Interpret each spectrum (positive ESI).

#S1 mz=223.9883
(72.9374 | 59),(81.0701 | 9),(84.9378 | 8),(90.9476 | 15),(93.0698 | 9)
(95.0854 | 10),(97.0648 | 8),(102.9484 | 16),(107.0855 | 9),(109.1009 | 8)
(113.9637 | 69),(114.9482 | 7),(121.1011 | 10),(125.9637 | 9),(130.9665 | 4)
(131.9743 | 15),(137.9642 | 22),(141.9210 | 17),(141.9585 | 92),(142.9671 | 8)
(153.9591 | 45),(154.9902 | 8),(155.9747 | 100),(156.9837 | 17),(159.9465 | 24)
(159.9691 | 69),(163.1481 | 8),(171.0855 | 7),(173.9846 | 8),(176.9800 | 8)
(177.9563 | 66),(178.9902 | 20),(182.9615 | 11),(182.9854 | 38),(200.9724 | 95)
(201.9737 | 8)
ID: Reads as inorganic or metal-containing ion. Retention 312 s.

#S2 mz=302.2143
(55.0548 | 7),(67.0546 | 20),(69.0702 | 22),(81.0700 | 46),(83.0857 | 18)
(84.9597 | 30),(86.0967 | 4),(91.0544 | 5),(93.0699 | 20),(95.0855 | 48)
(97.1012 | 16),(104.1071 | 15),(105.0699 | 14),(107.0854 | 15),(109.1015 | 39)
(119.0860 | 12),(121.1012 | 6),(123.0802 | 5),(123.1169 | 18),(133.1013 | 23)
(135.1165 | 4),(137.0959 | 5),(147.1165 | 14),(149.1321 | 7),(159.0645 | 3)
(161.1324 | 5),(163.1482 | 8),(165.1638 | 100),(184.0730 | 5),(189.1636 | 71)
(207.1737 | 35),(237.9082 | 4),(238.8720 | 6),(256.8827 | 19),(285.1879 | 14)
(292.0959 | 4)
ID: Tentative composition C16H32NO2S+. Retention 313 s.
Peak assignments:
285.1879: C16H29O2S+
207.1737: C14H23O+
189.1636: C14H21+
165.1638: C12H21+
163.1482: C12H19+
161.1324: C12H17+
149.1321: C11H17+
147.1165: C11H15+
137.0959: C9H13O+
135.1165: C10H15+
133.1013: C10H13+
123.1169: C9H15+
123.0802: C8H11O+
121.1012: C9H13+
119.0860: C9H11+
109.1015: C8H13+
107.0854: C8H11+
105.0699: C8H9+
104.1071: C5H14NO+
97.1012: C7H13+
95.0855: C7H11+
93.0699: C7H9+
91.0544: C7H7+
83.0857: C6H11+
81.0700: C6H9+
69.0702: C5H9+
67.0546: C5H7+
55.0548: C4H7+

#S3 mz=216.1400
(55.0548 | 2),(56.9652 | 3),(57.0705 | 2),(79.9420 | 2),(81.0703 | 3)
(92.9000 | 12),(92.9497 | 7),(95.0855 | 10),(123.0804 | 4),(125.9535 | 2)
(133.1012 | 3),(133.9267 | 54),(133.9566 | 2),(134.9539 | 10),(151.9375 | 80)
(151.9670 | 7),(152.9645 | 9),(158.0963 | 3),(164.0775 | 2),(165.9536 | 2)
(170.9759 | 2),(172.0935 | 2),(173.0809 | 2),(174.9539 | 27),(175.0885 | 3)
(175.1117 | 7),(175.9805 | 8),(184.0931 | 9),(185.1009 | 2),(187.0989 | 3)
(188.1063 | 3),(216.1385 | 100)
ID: By mass alone: 123.0804 C8H11O+, 95.0855 C7H11+. Retention 313 s.

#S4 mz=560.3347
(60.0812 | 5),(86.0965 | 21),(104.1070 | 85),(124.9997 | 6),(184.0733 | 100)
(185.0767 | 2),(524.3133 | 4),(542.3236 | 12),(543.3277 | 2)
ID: C28H51NO8P+; most likely C28H50NO8P as [M+H]+. No structure assigned. Likely class: Glycerophospholipids. Retention 313 s.
Peak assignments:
542.3236: C28H49NO7P+
184.0733: C5H15NO4P+
124.9997: C2H6O4P+
104.1070: C5H14NO+
86.0965: C5H12N+
60.0812: C3H10N+

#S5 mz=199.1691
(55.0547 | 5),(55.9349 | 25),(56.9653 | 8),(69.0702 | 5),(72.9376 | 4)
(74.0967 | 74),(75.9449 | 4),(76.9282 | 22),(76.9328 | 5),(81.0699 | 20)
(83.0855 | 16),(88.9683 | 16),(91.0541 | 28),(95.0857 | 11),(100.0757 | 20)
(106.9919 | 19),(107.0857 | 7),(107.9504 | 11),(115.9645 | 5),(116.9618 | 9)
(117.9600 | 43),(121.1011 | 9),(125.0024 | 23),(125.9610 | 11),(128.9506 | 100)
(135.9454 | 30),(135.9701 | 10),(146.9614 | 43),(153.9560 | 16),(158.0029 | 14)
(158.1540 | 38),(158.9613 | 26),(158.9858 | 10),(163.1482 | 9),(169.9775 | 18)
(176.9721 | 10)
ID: C12H23O2+; most likely C12H22O2 as [M+H]+. No structure assigned. Much of the strong signal is not assigned to this ion. Retention 314 s.

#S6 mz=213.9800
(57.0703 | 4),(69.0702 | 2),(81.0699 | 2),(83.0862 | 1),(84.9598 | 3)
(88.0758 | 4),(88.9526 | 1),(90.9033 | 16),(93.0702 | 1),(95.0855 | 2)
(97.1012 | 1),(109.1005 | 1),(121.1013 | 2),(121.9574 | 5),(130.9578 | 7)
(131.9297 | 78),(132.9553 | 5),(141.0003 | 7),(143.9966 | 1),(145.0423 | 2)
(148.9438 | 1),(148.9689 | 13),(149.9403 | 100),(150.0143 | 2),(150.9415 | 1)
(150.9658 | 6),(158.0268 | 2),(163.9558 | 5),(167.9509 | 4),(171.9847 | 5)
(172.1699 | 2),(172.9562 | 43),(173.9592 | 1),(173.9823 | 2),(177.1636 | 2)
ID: Reads as inorganic or metal-containing ion. Retention 314 s.

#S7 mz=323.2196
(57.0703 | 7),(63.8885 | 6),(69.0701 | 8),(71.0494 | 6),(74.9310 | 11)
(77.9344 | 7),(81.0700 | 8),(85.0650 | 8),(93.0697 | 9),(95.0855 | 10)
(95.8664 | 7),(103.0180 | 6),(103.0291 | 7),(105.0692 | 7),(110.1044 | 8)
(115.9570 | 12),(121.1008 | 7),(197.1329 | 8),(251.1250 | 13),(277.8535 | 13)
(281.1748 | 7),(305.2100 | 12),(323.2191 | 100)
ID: Tentative composition C17H32NaO4+. The call may need more than this one scan. Retention 315 s.

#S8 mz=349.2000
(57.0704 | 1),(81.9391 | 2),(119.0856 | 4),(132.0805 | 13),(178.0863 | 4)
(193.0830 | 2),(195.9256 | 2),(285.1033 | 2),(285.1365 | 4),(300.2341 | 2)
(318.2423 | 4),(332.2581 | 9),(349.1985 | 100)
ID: By mass alone: 132.0805 C9H10N+, 119.0856 C9H11+, 57.0704 C4H9+. Retention 315 s.

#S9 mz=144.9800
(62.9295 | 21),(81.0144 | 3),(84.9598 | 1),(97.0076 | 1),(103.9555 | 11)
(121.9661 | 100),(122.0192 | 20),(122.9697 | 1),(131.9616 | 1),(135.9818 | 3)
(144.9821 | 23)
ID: Reads as inorganic or metal-containing ion. Retention 316 s.

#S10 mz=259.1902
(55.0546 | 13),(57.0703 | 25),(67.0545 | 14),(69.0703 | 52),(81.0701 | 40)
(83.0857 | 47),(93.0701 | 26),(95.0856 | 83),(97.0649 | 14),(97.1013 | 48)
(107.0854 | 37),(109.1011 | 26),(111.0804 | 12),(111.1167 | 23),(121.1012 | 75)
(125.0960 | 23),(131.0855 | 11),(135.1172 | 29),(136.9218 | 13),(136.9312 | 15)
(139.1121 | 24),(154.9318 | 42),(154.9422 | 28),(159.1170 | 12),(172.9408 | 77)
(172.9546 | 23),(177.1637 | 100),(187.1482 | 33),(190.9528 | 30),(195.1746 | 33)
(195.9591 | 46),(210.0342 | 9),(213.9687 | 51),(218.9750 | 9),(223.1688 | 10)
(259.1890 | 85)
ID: [M+H]+ of C14H26O4; probably Tetradecanedioic acid, O=C(O)CCCCCCCCCCCCC(=O)O or a near isomer. Likely class: Fatty Acyls. Retention 316 s.
Peak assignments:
259.1890: C14H27O4+ (precursor)
223.1688: C14H23O2+
195.1746: C13H23O+
187.1482: C14H19+
177.1637: C13H21+
159.1170: C12H15+
139.1121: C9H15O+
135.1172: C10H15+
131.0855: C10H11+
125.0960: C8H13O+
121.1012: C9H13+
111.1167: C8H15+
111.0804: C7H11O+
109.1011: C8H13+
107.0854: C8H11+
97.1013: C7H13+
97.0649: C6H9O+
95.0856: C7H11+
93.0701: C7H9+
83.0857: C6H11+
81.0701: C6H9+
69.0703: C5H9+
67.0545: C5H7+
57.0703: C4H9+
55.0546: C4H7+
Possible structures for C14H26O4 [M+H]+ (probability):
0.46 Tetradecanedioic acid, O=C(O)CCCCCCCCCCCCC(=O)O
0.54 other

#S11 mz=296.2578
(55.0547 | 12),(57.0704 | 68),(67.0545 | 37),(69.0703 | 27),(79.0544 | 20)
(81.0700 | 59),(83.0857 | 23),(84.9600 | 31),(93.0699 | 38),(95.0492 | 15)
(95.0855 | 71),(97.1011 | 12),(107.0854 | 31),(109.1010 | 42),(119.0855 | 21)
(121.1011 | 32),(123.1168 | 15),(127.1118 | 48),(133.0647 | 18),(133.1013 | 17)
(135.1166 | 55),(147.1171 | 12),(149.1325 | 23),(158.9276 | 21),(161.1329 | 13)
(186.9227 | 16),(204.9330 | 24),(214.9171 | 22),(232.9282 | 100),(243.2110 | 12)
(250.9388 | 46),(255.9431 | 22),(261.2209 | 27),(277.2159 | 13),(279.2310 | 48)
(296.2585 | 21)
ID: C18H34NO2+; most likely C18H30O2 as [M+NH4]+. No structure assigned. Retention 317 s.
Peak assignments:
296.2585: C18H34NO2+ (precursor)
279.2310: C18H31O2+
261.2209: C18H29O+
243.2110: C18H27+
161.1329: C12H17+
149.1325: C11H17+
147.1171: C11H15+
135.1166: C10H15+
133.1013: C10H13+
133.0647: C9H9O+
127.1118: C8H15O+
123.1168: C9H15+
121.1011: C9H13+
119.0855: C9H11+
109.1010: C8H13+
107.0854: C8H11+
97.1011: C7H13+
95.0855: C7H11+
95.0492: C6H7O+
93.0699: C7H9+
83.0857: C6H11+
81.0700: C6H9+
79.0544: C6H7+
69.0703: C5H9+
67.0545: C5H7+
57.0704: C4H9+
55.0547: C4H7+

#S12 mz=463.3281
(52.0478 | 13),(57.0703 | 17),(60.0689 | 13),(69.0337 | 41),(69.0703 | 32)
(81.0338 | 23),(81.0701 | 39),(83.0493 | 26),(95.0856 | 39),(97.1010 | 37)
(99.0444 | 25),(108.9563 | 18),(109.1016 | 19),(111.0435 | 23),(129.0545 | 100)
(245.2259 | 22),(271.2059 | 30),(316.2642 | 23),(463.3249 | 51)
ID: Tentative composition C24H47O8+. A better scan would help confirm this. Retention 317 s.
Peak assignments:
463.3249: C24H47O8+ (precursor)
245.2259: C18H29+
129.0545: C6H9O3+
111.0435: C6H7O2+
109.1016: C8H13+
99.0444: C5H7O2+
97.1010: C7H13+
95.0856: C7H11+
83.0493: C5H7O+
81.0701: C6H9+
81.0338: C5H5O+
69.0703: C5H9+
69.0337: C4H5O+
57.0703: C4H9+
Possible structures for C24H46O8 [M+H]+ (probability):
0.06 CCCCCCCCC1OC1CCCCCCCC(=O)OCC(O)C(O)C(O)C(O)CO
0.05 CCCCCCCCC(O)C(O)CCCCCCCC(=O)OCC(O)C1OCC(O)C1O (in silico)
0.89 other

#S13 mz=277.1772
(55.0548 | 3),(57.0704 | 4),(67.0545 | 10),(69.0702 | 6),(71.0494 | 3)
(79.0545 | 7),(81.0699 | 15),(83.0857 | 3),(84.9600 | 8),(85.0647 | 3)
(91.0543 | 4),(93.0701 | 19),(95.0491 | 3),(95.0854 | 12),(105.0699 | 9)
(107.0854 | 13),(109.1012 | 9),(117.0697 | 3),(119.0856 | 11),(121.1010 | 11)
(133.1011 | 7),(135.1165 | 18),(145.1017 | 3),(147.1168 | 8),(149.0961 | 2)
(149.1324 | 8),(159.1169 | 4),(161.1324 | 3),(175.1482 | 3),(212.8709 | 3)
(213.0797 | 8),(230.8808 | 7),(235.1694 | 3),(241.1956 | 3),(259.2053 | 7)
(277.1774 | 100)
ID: Tentative composition C15H26NaO3+. Retention 318 s.
Peak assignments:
277.1774: C15H26NaO3+ (precursor)
235.1694: C15H23O2+
175.1482: C13H19+
161.1324: C12H17+
159.1169: C12H15+
149.1324: C11H17+
149.0961: C10H13O+
147.1168: C11H15+
145.1017: C11H13+
135.1165: C10H15+
133.1011: C10H13+
121.1010: C9H13+
119.0856: C9H11+
117.0697: C9H9+
109.1012: C8H13+
107.0854: C8H11+
105.0699: C8H9+
95.0854: C7H11+
95.0491: C6H7O+
93.0701: C7H9+
91.0543: C7H7+
85.0647: C5H9O+
83.0857: C6H11+
81.0699: C6H9+
79.0545: C6H7+
71.0494: C4H7O+
69.0702: C5H9+
67.0545: C5H7+
57.0704: C4H9+
55.0548: C4H7+

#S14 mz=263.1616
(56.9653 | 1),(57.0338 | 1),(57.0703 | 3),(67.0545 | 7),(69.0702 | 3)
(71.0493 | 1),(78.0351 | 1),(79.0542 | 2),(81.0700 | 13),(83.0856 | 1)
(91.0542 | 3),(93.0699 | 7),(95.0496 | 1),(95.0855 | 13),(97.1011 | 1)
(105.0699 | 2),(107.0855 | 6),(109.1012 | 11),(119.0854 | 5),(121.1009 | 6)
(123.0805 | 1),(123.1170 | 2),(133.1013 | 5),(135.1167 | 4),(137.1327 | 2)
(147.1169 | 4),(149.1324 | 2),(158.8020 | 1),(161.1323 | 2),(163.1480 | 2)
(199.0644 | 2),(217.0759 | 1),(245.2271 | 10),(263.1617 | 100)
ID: Tentative composition C14H24NaO3+. Retention 318 s.
Peak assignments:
263.1617: C14H24NaO3+ (precursor)
163.1480: C12H19+
161.1323: C12H17+
149.1324: C11H17+
147.1169: C11H15+
137.1327: C10H17+
135.1167: C10H15+
133.1013: C10H13+
123.1170: C9H15+
123.0805: C8H11O+
121.1009: C9H13+
119.0854: C9H11+
109.1012: C8H13+
107.0855: C8H11+
105.0699: C8H9+
97.1011: C7H13+
95.0855: C7H11+
95.0496: C6H7O+
93.0699: C7H9+
91.0542: C7H7+
83.0856: C6H11+
81.0700: C6H9+
79.0542: C6H7+
71.0493: C4H7O+
69.0702: C5H9+
67.0545: C5H7+
57.0703: C4H9+
57.0338: C3H5O+

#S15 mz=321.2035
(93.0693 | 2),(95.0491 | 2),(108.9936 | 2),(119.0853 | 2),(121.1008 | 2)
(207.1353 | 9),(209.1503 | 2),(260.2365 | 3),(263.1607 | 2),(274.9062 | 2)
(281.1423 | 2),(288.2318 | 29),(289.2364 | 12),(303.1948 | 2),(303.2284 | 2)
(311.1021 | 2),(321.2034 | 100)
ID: Tentative composition C17H30NaO4+. This ion alone may not settle the call. Retention 318 s.

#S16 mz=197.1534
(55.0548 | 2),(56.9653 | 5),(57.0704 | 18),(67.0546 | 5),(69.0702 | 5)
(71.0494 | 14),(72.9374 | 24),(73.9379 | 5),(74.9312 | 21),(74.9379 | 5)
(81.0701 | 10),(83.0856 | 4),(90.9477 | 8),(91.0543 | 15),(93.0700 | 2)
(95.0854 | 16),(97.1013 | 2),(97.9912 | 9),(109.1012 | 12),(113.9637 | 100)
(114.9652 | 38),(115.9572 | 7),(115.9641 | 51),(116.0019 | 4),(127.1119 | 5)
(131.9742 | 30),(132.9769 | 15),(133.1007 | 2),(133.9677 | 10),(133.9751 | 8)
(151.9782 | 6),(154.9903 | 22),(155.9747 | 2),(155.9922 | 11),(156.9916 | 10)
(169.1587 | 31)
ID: Tentative composition C12H21O2+. Much of the strong signal is not assigned to this ion. Retention 319 s.

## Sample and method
Species: Mus musculus
Mass spectrometer: Q Exactive
Preparation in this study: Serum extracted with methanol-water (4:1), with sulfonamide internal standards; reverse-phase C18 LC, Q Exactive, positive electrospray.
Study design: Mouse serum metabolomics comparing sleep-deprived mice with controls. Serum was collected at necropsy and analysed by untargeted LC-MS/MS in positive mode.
Run details: material: serum; treatment: control (no sleep deprivation); strain: C57BL/6N; health: healthy; method: C18 reverse phase, positive mode, Q Exactive; extract: methanol-water (4:1)
Title: ONR Primary - plasma
